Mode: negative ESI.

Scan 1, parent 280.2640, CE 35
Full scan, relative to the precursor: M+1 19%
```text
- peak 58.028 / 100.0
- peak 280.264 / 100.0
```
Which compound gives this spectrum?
The ion is C18H34NO-. RT = 3.5 min

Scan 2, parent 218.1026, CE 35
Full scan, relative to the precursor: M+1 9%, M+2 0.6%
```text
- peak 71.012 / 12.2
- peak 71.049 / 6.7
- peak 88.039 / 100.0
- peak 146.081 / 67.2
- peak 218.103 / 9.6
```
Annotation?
Best structure, with high confidence: pantothenic acid, CC(C)(CO)C(O)C(=O)NCCC(=O)O (C9H17NO5, [M-H]-). RT = 3.6 min

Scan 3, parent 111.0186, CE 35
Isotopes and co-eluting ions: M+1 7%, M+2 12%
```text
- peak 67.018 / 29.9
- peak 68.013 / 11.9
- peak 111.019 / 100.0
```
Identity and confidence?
Likely inorganic or metal-containing ion. This scan alone may not settle the call. RT = 3.6 min

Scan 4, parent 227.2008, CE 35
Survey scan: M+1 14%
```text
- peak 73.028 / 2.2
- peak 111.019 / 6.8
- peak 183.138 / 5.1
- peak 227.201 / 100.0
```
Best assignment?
Best ion formula, uncertain: C14H27O2-. RT = 3.7 min

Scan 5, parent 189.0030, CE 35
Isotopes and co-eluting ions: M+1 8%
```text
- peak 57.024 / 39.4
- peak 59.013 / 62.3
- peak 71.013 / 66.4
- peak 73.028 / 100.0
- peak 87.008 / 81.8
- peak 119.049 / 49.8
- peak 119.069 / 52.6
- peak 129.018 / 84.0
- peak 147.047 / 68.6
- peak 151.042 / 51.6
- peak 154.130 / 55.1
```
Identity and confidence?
Best ion formula, uncertain: C6H5O7-. This scan alone may not settle the call. RT = 3.7 min

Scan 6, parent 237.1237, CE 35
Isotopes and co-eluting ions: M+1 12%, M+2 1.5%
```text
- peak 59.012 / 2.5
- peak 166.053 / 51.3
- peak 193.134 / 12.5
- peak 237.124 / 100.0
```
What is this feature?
Best ion formula, uncertain: C12H17N2O3-. This scan alone may not settle the call. RT = 3.8 min

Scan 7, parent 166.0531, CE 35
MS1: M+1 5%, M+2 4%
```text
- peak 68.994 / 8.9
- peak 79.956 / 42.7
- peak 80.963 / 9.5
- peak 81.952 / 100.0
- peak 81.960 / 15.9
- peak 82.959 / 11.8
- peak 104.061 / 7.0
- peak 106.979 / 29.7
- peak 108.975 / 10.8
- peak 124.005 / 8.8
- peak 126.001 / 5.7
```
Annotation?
Likely inorganic or metal-containing ion. RT = 3.8 min

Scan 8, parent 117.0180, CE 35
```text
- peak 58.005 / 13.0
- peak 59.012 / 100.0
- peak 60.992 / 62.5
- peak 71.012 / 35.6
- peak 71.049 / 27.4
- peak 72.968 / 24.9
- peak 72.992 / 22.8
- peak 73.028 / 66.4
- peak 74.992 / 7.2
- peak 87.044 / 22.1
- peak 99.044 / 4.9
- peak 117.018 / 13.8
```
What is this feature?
Precursor loses CO2 to 73.028, CH2O2 to 71.012. The spectrum may be mixed. RT = 3.9 min

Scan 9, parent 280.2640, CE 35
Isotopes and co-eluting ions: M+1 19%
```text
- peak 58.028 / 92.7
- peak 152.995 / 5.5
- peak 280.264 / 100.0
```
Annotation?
Best ion formula, uncertain: C18H34NO-. RT = 3.9 min

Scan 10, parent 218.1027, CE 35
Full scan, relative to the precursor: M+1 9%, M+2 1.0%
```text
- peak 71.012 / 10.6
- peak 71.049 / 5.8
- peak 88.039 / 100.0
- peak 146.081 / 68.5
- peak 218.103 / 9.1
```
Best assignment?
Best structure, with high confidence: pantothenic acid, CC(C)(CO)C(O)C(=O)NCCC(=O)O (C9H17NO5, [M-H]-). RT = 4.0 min

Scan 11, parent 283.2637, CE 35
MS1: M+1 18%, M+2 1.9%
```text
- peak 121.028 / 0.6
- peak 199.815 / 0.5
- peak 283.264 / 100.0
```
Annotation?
Best ion formula, uncertain: C18H35O2-. This scan alone may not settle the call. RT = 4.0 min

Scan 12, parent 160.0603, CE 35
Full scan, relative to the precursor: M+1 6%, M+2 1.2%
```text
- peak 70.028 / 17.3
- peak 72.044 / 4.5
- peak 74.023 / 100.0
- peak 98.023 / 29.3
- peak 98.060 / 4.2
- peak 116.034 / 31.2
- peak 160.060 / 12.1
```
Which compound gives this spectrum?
[M-H]- of C6H11NO4, probably N-acetyl-threonine, CC(=O)NC(C(=O)O)C(C)O. RT = 4.0 min

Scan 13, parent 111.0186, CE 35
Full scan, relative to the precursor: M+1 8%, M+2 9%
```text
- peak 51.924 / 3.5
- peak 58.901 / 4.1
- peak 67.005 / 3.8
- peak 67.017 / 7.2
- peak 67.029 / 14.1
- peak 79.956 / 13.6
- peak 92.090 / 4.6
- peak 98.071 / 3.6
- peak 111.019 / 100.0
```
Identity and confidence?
Likely inorganic or metal-containing ion. This scan alone may not settle the call. RT = 4.1 min

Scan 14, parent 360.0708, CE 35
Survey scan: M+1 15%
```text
- peak 78.958 / 14.0
- peak 110.984 / 27.0
- peak 134.046 / 100.0 C4H8NO4-
- peak 152.995 / 8.7
```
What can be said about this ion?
[M-H]- of C11H16N5O7P, probably COP(=O)(O)OCC1OC(n2cnc3c(N)ncnc32)C(O)C1O. RT = 4.2 min.
Structure candidates for C11H16N5O7P [M-H]-, most likely first: COP(=O)(O)OCC1OC(n2cnc3c(N)ncnc32)C(O)C1O 0.72 | COP(=O)(O)OC1C(CO)OC(n2cnc3c(N)ncnc32)C1O 0.03 | something else 0.25

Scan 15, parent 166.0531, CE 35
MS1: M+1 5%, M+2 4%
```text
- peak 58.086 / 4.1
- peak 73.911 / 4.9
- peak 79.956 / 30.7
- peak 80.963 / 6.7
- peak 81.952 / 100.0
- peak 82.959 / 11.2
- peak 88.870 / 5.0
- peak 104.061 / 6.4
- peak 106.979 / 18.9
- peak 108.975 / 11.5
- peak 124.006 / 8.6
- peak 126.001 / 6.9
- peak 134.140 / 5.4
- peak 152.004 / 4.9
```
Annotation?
Likely inorganic or metal-containing ion. RT = 4.2 min

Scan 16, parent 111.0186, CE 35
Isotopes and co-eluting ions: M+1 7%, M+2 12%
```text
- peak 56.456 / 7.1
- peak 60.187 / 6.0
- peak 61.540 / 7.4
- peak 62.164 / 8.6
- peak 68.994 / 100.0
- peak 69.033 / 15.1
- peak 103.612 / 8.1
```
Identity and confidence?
Likely inorganic or metal-containing ion. This scan alone may not settle the call. RT = 4.2 min

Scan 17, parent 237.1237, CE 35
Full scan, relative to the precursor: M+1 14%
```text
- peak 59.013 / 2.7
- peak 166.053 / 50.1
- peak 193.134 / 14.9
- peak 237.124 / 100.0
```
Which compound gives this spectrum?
Best ion formula, uncertain: C12H17N2O3-. This scan alone may not settle the call. RT = 4.3 min

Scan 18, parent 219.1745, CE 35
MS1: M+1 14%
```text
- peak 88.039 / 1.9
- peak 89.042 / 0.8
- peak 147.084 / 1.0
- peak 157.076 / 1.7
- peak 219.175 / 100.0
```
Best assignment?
The ion is C15H23O-. This scan alone may not settle the call. RT = 4.3 min

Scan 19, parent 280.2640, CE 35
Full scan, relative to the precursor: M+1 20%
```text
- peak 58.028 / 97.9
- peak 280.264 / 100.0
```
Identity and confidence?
Best ion formula, uncertain: C18H34NO-. RT = 4.4 min

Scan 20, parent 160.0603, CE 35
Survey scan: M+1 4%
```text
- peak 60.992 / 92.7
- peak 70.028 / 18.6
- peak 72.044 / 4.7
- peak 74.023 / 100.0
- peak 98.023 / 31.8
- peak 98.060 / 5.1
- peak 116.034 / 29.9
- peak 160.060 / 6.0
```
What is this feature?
[M-H]- of C6H11NO4, probably N-acetyl-threonine, CC(=O)NC(C(=O)O)C(C)O. RT = 4.5 min

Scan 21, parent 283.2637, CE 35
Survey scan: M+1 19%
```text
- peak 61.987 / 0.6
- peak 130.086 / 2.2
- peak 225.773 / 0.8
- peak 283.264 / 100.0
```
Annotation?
Best ion formula, uncertain: C18H35O2-. RT = 4.5 min

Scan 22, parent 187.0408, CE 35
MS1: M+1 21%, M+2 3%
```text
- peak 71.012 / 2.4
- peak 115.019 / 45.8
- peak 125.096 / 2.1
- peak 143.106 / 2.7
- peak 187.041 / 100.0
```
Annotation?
Formula candidates: C11H7O3- 0.44. RT = 4.5 min

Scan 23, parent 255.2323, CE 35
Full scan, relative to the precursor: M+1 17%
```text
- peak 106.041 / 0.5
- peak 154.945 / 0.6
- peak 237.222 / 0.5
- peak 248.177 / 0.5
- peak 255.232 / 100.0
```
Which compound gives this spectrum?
Best ion formula, uncertain: C16H31O2-. RT = 4.6 min

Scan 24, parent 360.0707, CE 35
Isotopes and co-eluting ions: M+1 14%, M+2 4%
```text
- peak 78.958 / 11.8
- peak 110.984 / 26.3
- peak 134.046 / 100.0 C4H8NO4-
- peak 152.995 / 9.2
- peak 360.071 / 4.2 C11H15N5O7P- (precursor)
```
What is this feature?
[M-H]- of C11H16N5O7P, probably COP(=O)(O)OCC1OC(n2cnc3c(N)ncnc32)C(O)C1O. RT = 4.6 min.
Structure candidates for C11H16N5O7P [M-H]-, most likely first: COP(=O)(O)OCC1OC(n2cnc3c(N)ncnc32)C(O)C1O 0.72 | COP(=O)(O)OC1C(CO)OC(n2cnc3c(N)ncnc32)C1O 0.03 | something else 0.25

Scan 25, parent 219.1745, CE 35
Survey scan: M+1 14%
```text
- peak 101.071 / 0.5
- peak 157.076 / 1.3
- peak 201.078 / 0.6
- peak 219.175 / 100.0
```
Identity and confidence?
Best ion formula, uncertain: C15H23O-. This scan alone may not settle the call. RT = 4.7 min

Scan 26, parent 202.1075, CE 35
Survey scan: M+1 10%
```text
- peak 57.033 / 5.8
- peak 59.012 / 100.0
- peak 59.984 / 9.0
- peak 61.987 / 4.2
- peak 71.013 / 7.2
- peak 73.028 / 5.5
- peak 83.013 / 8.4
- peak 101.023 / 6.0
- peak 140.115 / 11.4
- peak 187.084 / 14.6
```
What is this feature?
C9H16NO4-; most likely C9H17NO4 as [M-H]-. No structure assigned. RT = 4.7 min

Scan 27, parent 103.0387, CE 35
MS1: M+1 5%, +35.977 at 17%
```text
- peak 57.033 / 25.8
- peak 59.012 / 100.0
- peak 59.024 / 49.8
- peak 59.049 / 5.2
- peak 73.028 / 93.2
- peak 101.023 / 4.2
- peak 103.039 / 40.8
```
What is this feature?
Precursor loses CH2O to 73.028, CH2O2 to 57.033. RT = 4.8 min

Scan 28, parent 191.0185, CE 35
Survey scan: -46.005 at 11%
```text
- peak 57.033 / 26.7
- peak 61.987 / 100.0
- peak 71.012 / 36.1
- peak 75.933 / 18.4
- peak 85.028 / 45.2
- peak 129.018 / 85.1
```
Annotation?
Best ion formula, uncertain: C6H7O7-. This scan alone may not settle the call. RT = 4.8 min

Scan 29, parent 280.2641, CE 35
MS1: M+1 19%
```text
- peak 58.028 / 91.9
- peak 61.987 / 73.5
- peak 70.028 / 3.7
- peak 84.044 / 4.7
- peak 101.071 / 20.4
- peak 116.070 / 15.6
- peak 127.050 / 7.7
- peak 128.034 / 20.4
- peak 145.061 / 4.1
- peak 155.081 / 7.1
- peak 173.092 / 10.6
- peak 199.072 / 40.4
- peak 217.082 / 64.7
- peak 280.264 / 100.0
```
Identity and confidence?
Best ion formula, uncertain: C18H34NO-. This scan alone may not settle the call. Much of the strong signal is not assigned to this ion. RT = 4.9 min

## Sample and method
Organism: Mus musculus
Acquired on: Thermo Q Exactive Orbitrap
Material: fetal heart
Time: embryonic day 10
Health: diabetic pregnancy (hyperglycemic)
Genotype: Akita diabetic dam
Treatment: 13C-glucose infusion of dam for 3 hours
This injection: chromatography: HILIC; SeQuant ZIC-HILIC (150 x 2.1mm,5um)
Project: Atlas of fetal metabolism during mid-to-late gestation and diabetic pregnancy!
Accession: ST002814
